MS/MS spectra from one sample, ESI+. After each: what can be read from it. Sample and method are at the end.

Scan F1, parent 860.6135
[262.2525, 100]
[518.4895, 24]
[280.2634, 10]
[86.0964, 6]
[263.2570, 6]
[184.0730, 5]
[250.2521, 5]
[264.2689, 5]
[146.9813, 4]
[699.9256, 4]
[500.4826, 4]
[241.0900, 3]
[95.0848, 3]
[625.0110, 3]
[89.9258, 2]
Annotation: A weak lead: Hex2Cer 34:2;O2, C46H85NO13, [M+H]+. (p = 0.76). RT 602 s.
Annotated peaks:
- 280.2634 C18H34NO+
- 264.2689 C18H34N+
- 262.2525 C18H32N+
- 250.2521 C17H32N+
- 86.0964 C5H12N+

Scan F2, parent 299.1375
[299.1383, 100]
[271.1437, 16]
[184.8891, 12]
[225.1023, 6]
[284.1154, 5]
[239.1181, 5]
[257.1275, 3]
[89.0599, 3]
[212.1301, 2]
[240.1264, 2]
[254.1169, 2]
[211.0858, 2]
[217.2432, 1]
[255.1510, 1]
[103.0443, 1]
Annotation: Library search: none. No confident formula. Losses from the precursor: CO to 271.1437, C2H2O to 257.1275, CH3NO to 254.1169. RT 605 s.

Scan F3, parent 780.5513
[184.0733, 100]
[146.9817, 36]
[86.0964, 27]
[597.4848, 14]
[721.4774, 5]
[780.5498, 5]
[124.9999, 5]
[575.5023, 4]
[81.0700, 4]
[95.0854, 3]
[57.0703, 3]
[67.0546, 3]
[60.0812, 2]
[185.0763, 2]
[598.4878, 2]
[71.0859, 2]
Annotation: A weak lead: PC 36:5, C44H78NO8P, [M+H]+. (p = 0.68). RT 596 s.
Annotated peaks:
- 780.5498 C44H79NO8P+ (precursor)
- 721.4774 C41H70O8P+ loss of C3H9N
- 575.5023 C37H67O4+
- 184.0733 C5H15NO4P+
- 124.9999 C2H6O4P+
- 86.0964 C5H12N+

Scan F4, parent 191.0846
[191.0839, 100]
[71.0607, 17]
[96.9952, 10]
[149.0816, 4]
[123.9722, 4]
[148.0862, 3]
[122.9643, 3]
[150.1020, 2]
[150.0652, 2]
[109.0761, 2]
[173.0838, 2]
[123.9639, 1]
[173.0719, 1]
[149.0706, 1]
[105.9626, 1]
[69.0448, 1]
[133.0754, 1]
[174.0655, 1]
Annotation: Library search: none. No confident formula. RT 580 s.

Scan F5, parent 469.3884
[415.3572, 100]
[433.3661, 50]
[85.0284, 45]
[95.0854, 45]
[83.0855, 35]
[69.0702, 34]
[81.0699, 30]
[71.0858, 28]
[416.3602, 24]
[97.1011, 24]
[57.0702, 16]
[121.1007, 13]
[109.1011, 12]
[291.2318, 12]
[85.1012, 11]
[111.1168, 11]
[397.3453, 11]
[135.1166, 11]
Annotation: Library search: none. Formula candidates: C28H53O5+ (score 0.87, explains 91%). The first would be C28H52O5 as [M+H]+. Assuming C28H53O5+: main product ions: 433.3661 C28H49O3+, 415.3572 C28H47O2+, 397.3453 C28H45O+, 135.1166 C10H15+, 121.1007 C9H13+, 111.1168 C8H15+, 109.1011 C8H13+, 97.1011 C7H13+, 95.0854 C7H11+, 85.1012 C6H13+, 85.0284 C4H5O2+, 83.0855 C6H11+, 81.0699 C6H9+, 71.0858 C5H11+, 69.0702 C5H9+, 57.0702 C4H9+. Losses from the precursor: 2 H2O to 433.3661, 3 H2O to 415.3572. RT 566 s.

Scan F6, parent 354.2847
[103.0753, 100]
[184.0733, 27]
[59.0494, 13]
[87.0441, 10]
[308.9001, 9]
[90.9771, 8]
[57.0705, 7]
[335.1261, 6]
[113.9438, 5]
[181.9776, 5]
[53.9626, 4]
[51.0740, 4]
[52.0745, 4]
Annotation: C17H40NO6+; most likely C17H36O6 as [M+NH4]+. No structure assigned. (p = 0.81). RT 593 s.
Annotated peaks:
- 103.0753 C5H11O2+
- 87.0441 C4H7O2+
- 59.0494 C3H7O+
- 57.0705 C4H9+
Structure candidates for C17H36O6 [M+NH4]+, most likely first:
- CCCCCCOCCOCCOCCOCCOCCOC 15%
- not listed 85%

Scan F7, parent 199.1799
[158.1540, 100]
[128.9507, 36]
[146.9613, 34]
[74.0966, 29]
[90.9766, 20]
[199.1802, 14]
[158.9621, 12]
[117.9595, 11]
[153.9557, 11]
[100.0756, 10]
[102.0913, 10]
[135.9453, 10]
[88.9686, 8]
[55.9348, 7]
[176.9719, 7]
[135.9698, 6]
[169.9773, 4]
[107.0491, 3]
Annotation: Ion formula probably C11H23N2O+. (p = 0.64). RT 577 s.
Annotated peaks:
- 199.1802 C11H23N2O+ (precursor)
- 158.1540 C9H20NO+ loss of C2H3N
- 102.0913 C5H12NO+ loss of C6H11N
- 100.0756 C5H10NO+ loss of C6H13N
- 74.0966 C4H12N+

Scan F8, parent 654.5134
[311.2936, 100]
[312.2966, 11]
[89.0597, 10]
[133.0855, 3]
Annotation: [M+NH4]+ of C34H68O10; probably CCCCCCCCCCCCCCCCCC(=O)OCCOCCOCCOCCOCCOCCOCCOCCO or a near isomer. (p = 0.74). RT 600 s.
Annotated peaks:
- 311.2936 C20H39O2+
Structure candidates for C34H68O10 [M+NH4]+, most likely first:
- CCCCCCCCCCCCCCCCCC(=O)OCCOCCOCCOCCOCCOCCOCCOCCO 74%
- not listed 26%

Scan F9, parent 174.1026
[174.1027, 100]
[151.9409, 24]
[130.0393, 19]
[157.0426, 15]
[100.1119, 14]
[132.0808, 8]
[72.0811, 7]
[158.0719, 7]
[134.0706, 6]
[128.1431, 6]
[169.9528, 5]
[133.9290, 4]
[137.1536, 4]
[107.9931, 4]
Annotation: Ion formula probably C10H12N3+. Another ion of the same compound would help confirm this. RT 604 s.

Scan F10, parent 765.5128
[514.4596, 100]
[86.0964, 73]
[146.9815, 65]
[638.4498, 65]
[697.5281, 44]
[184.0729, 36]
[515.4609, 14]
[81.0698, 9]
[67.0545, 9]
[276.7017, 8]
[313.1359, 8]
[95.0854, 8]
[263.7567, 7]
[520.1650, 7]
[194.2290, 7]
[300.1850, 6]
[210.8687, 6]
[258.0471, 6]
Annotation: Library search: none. No confident formula. RT 598 s.

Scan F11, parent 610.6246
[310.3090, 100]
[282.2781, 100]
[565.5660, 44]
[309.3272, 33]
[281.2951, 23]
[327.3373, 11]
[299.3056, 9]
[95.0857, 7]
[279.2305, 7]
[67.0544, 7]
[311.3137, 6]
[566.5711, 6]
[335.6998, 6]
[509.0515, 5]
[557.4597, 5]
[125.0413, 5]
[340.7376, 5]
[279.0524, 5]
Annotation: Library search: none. Formula candidates: C38H80N3O2+ (score 0.45, explains 73%). Losses from the precursor: C2H7N to 565.5660. RT 588 s.

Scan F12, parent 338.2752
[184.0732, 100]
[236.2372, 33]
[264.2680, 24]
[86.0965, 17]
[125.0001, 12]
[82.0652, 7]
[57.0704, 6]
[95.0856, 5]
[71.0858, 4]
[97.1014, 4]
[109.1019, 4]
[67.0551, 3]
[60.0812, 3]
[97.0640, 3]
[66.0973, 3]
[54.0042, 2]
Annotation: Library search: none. No confident formula. RT 597 s.

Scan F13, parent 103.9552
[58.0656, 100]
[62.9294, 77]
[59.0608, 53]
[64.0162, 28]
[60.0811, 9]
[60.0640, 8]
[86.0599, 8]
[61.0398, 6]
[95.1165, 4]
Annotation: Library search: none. No confident formula. RT 590 s.

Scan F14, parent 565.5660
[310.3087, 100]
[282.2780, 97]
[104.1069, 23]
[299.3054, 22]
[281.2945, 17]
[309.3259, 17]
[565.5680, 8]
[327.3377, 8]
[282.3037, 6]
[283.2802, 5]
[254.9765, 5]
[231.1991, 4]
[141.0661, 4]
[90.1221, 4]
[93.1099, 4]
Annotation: [M+H]+ of C36H72N2O2; probably N-[2-(hexadecanoylamino)ethyl]octadecanamide, CCCCCCCCCCCCCCCCCC(=O)NCCNC(=O)CCCCCCCCCCCCCCC or a near isomer. (p = 0.72). RT 583 s.
Annotated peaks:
- 565.5680 C36H73N2O2+ (precursor)
- 327.3377 C20H43N2O+
- 310.3087 C20H40NO+
- 309.3259 C20H41N2+
- 299.3054 C18H39N2O+
- 282.2780 C18H36NO+
- 281.2945 C18H37N2+
- 104.1069 C5H14NO+
Structure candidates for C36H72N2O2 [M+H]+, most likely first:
- N-[2-(hexadecanoylamino)ethyl]octadecanamide, CCCCCCCCCCCCCCCCCC(=O)NCCNC(=O)CCCCCCCCCCCCCCC 72%
- not listed 28%

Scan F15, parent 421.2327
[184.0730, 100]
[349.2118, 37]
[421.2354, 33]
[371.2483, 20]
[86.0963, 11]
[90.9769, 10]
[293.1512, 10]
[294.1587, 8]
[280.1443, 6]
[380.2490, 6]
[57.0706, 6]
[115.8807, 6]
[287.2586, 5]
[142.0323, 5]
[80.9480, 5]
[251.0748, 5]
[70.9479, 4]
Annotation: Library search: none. Formula candidates: C22H33N2O6+ (score 0.15, explains 51%). RT 571 s.

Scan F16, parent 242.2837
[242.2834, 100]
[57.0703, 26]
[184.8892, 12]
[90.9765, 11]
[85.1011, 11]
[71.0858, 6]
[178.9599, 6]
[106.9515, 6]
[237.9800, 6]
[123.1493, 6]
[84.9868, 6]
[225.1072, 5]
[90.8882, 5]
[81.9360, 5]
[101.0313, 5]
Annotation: The ion is C16H36N+. RT 585 s.

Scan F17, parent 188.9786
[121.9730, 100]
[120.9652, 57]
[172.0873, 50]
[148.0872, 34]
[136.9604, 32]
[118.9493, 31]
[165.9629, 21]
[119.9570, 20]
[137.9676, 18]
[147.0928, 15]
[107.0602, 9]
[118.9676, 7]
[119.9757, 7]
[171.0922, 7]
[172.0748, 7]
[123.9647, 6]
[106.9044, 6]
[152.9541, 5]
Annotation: Reads as inorganic or metal-containing ion. (p = 0.80). RT 571 s.

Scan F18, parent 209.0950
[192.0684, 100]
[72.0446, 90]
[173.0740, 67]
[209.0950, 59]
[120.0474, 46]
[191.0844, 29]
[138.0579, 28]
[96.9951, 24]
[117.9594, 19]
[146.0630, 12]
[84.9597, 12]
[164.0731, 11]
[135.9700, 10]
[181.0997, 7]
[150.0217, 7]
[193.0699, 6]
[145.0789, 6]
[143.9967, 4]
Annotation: Ion formula probably C7H17N2O3S+. The call may need more than this one scan. (p = 0.84). RT 569 s.
Annotated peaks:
- 209.0950 C7H17N2O3S+ (precursor)
- 192.0684 C7H14NO3S+ loss of NH3
- 191.0844 C7H15N2O2S+ loss of H2O
- 181.0997 C6H17N2O2S+ loss of CO
- 173.0740 C7H13N2OS+ loss of 2 H2O
- 164.0731 C6H14NO2S+ loss of CH3NO
- 150.0217 C4H8NO3S+ loss of C3H9N
- 146.0630 C6H12NOS+ loss of CH5NO2
- 145.0789 C6H13N2S+ loss of CH2O2 + H2O
- 138.0579 C4H12NO2S+ loss of C3H5NO
- 120.0474 C4H10NOS+ loss of C3H7NO2
- 96.9951 CH5O3S+
- 72.0446 C3H6NO+

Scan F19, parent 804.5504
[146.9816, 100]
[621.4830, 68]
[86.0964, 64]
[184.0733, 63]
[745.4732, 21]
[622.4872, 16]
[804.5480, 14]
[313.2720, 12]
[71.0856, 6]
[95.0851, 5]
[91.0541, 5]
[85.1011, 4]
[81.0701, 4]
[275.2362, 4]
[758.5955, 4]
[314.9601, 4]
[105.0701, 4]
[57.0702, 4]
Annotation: C44H80NNaO8P+; most likely C44H80NO8P as [M+Na]+. No structure assigned. (p = 0.74). RT 594 s.
Annotated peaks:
- 804.5480 C44H80NNaO8P+ (precursor)
- 313.2720 C19H37O3+
- 275.2362 C19H31O+
- 146.9816 C2H5NaO4P+
- 95.0851 C7H11+
- 91.0541 C7H7+
- 86.0964 C5H12N+
- 85.1011 C6H13+
- 81.0701 C6H9+
- 71.0856 C5H11+

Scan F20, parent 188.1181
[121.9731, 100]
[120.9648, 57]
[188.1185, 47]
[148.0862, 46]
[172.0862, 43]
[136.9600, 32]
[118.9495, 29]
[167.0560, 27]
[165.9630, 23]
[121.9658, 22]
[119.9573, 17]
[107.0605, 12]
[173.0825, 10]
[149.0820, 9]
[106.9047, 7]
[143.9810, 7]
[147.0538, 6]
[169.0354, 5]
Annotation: Ion formula probably C11H14N3+. The call may need more than this one scan. Some main peaks are unassigned, so the spectrum may be mixed. RT 575 s.

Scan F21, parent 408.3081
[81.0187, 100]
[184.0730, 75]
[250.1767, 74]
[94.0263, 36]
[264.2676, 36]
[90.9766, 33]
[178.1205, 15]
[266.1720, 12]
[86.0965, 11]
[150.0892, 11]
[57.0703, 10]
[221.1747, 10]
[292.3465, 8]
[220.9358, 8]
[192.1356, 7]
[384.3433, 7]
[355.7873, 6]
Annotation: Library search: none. No confident formula. RT 563 s.

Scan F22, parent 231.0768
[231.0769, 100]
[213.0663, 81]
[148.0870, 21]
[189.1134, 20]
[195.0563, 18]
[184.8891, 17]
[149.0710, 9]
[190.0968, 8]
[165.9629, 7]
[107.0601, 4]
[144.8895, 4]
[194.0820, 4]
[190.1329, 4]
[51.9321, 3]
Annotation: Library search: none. Formula candidates: C12H11N2O3+ (score 0.67, explains 31%); C10H16O4P+ (score 0.09, explains 30%). The first would be C12H10N2O3 as [M+H]+. Assuming C12H11N2O3+: fragments: 213.0663 C12H9N2O2+, 149.0710 C8H9N2O+, 107.0601 C6H7N2+. Losses from the precursor: H2O to 213.0663, 2 H2O to 195.0563. RT 590 s.

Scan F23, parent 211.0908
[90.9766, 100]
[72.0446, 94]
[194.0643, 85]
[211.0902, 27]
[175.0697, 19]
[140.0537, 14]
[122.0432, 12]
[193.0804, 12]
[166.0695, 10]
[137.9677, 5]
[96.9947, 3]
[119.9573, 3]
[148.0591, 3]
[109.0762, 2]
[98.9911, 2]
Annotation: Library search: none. No confident formula. Losses from the precursor: NH3 to 194.0643, H2O to 193.0804, 2 H2O to 175.0697, CH3NO to 166.0695. RT 602 s.

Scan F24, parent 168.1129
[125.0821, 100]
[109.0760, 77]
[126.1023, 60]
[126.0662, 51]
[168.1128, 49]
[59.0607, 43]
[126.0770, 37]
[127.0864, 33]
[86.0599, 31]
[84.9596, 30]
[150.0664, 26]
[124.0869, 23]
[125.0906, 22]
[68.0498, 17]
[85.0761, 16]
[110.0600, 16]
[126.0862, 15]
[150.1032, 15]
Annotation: The ion is C8H14N3O+. (p = 0.96). RT 591 s.
Annotated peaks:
- 168.1128 C8H14N3O+ (precursor)
- 150.1032 C8H12N3+ loss of H2O
- 127.0864 C6H11N2O+ loss of C2H3N
- 126.1023 C6H12N3+ loss of C2H2O
- 126.0662 C5H8N3O+ loss of C3H6
- 124.0869 C6H10N3+ loss of C2H4O
- 110.0600 C6H8NO+ loss of C2H6N2
- 109.0760 C6H9N2+ loss of C2H5NO
- 86.0599 C4H8NO+ loss of C4H6N2
- 85.0761 C4H9N2+ loss of C4H5NO
- 68.0498 C4H6N+
- 59.0607 C2H7N2+

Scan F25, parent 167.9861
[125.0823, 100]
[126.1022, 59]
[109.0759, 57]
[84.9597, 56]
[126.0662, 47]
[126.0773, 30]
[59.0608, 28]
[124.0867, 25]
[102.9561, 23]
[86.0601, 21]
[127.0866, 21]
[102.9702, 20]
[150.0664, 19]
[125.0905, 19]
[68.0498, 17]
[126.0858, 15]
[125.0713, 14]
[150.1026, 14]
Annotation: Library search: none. No confident formula. RT 597 s.

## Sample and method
Organism: Homo sapiens
MS platform: Q Exactive
Method: Luna 1.6 um C18 PS
Extract: 80% ethanol
Material: serum (NIST SRM 1950)
Dose: dilution factor 5
Project: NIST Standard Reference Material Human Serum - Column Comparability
Keywords: GNPS, NIST, Serum, Chromatography
Accession: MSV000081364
